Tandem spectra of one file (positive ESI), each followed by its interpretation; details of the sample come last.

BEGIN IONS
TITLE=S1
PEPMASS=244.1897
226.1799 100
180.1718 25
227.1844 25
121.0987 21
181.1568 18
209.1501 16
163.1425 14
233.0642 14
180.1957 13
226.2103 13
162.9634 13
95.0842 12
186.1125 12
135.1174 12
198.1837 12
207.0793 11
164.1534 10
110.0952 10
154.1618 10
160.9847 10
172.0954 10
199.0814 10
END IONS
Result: Ion formula probably C13H26NO3+. RT 4.2 min.

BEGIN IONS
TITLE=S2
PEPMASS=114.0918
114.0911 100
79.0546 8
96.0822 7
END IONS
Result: C6H12NO+; most likely C6H11NO as [M+H]+. No structure assigned. Estimated probability 0.77. RT 3.8 min.
Peaks:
114.0911 C6H12NO+ precursor
96.0822 C6H10N+ (H2O lost)
79.0546 C6H7+ (H2O + NH3 lost)
Possible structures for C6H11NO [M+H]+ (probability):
0.18 Cyclohexanone oxime, ON=C1CCCCC1
0.05 8-oxa-3-azabicyclo[3.2.1]octane, C1CC2CNCC1O2
0.77 not listed

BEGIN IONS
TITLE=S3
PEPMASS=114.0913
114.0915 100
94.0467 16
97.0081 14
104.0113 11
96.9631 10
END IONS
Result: Ion formula probably C6H12NO+. RT 2.6 min.

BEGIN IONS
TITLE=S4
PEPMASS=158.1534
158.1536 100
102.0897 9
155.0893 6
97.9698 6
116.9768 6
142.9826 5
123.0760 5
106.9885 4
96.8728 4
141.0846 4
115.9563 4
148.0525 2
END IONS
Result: Ion formula probably C9H20NO+. This scan alone may not settle the call. RT 4.5 min.

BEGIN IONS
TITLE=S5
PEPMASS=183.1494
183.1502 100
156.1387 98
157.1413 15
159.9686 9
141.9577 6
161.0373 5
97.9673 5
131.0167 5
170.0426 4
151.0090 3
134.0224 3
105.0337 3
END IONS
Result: C10H19N2O+; most likely C10H18N2O as [M+H]+. No structure assigned. This scan alone may not settle the call. Estimated probability 0.88. RT 3.5 min.
Peaks:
183.1502 C10H19N2O+ precursor
156.1387 C9H18NO+ (HCN lost)

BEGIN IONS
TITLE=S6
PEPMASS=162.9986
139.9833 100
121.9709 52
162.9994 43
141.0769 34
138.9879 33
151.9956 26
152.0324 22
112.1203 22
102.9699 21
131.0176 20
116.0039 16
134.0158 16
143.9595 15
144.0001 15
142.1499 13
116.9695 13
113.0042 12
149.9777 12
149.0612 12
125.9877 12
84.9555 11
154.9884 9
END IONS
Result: Likely inorganic or metal-containing ion. This scan alone may not settle the call. Estimated probability 0.74. RT 2.3 min.

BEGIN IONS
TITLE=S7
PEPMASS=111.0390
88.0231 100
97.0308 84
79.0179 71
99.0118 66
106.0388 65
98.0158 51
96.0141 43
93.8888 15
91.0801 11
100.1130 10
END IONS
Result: No annotation. RT 3.9 min.

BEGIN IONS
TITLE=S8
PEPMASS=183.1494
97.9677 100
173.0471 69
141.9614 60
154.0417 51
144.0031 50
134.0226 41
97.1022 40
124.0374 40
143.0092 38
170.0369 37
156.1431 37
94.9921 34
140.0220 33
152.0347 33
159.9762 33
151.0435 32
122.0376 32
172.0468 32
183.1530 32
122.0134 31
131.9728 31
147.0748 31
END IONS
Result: Ion formula probably C10H19N2O+. This spectrum alone may not be enough to confirm it. Much of the strong signal is not assigned to this ion. RT 4.0 min.

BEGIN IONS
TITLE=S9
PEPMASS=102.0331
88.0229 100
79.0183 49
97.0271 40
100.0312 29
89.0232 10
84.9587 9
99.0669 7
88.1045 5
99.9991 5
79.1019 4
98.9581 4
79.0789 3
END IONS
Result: No annotation. RT 4.2 min.

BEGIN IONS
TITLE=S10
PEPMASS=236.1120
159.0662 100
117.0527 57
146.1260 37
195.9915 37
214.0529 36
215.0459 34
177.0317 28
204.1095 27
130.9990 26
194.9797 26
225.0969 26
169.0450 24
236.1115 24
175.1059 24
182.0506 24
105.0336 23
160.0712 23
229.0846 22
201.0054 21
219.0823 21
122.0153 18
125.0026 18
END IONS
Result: Ion formula probably C9H18NO6+. This scan alone may not settle the call. Much of the strong signal is not assigned to this ion. RT 3.1 min.

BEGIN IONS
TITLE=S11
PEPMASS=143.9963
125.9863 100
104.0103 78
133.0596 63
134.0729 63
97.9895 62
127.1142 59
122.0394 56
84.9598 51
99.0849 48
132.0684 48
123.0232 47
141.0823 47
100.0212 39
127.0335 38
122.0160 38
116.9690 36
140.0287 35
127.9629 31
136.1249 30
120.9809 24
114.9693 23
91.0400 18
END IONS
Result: Neutral losses: H2O to 125.9863, CH2O2 to 97.9895. RT 2.9 min.

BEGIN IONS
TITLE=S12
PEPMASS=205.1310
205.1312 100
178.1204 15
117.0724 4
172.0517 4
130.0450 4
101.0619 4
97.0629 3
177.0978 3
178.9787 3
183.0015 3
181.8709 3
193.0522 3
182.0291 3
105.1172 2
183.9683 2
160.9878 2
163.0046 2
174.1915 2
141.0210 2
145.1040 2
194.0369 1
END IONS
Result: Composition C10H18N2NaO+; not identified further. This ion alone may not settle the call. RT 3.5 min.

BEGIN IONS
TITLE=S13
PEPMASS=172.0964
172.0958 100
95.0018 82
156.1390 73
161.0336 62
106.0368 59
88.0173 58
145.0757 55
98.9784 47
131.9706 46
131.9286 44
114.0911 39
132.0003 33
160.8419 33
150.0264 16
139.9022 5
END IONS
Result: Ion formula probably C8H14NO3+. This scan alone may not settle the call. Much of the strong signal is not assigned to this ion. RT 4.0 min.

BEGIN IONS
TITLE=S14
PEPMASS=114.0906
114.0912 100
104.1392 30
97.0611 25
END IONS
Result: Composition C6H12NO+; not identified further. This scan alone may not settle the call. RT 2.3 min.

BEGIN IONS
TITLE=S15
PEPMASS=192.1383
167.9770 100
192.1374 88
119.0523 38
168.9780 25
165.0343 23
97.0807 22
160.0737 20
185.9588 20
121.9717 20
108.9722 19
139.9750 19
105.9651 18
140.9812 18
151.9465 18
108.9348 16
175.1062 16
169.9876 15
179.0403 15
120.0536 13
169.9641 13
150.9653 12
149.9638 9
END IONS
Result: Ion formula probably C12H18NO+. This scan alone may not settle the call. Much of the strong signal is not assigned to this ion. RT 3.8 min.

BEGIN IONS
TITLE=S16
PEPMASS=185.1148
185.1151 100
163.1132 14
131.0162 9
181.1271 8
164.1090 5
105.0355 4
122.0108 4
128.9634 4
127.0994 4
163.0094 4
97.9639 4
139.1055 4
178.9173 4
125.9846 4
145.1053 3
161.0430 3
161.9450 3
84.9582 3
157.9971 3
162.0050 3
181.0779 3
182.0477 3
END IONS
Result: Ion formula probably C8H18NaO3+. This ion alone may not settle the call. RT 3.2 min.

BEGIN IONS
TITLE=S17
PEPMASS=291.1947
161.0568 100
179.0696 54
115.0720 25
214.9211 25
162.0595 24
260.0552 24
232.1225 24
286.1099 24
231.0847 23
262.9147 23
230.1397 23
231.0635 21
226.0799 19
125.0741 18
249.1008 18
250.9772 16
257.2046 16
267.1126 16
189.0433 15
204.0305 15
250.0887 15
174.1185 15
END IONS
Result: Ion formula probably C18H27O3+. Much of the strong signal is not assigned to this ion. RT 3.9 min.

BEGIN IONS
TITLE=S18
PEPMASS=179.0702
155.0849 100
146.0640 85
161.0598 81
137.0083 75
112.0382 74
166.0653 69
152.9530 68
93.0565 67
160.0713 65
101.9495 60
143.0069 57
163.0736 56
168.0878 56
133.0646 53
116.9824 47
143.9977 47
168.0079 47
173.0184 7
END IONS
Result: Neutral losses: H2O to 161.0598, CH2O2 to 133.0646. RT 4.0 min.

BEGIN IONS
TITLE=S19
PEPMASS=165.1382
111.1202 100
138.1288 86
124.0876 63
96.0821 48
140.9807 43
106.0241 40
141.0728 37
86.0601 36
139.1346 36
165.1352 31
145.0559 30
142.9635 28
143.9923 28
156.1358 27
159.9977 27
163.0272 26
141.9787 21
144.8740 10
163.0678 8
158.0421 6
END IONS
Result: Ion formula probably C10H17N2+. This scan alone may not settle the call. Much of the strong signal is not assigned to this ion. RT 4.5 min.

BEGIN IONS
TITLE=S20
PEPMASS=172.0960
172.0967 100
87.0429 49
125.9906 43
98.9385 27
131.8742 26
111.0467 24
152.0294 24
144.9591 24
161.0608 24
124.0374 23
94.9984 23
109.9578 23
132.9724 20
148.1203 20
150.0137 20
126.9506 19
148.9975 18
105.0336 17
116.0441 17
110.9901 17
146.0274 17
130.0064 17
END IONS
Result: Ion formula probably C8H14NO3+. This scan alone may not settle the call. Much of the strong signal is not assigned to this ion. RT 2.7 min.

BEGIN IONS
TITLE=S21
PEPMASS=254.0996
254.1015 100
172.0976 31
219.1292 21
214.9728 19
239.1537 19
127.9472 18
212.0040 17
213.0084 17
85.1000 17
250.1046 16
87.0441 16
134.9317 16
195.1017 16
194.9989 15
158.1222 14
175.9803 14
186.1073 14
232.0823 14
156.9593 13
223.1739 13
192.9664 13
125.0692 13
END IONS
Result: Ion formula probably C10H17NNaO5+. This ion alone may not settle the call. Much of the strong signal is not assigned to this ion. RT 3.3 min.

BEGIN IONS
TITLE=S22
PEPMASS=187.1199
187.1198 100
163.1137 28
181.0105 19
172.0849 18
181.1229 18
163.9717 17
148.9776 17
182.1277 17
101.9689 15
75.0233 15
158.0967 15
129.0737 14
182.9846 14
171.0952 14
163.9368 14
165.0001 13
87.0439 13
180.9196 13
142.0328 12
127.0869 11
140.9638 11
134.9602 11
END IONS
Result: Ion formula probably C10H16N2Na+. This ion alone may not settle the call. Much of the strong signal is not assigned to this ion. RT 4.5 min.

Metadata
Sample origin: Pan troglodytes
Mass spectrometer: maXis
Preparation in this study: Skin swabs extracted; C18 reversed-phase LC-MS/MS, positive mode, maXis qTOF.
Method: C18 reversed-phase, positive mode, maXis
Material: skin swab
Dataset: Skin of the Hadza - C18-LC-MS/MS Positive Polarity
Tags: food, honey, plants, environment
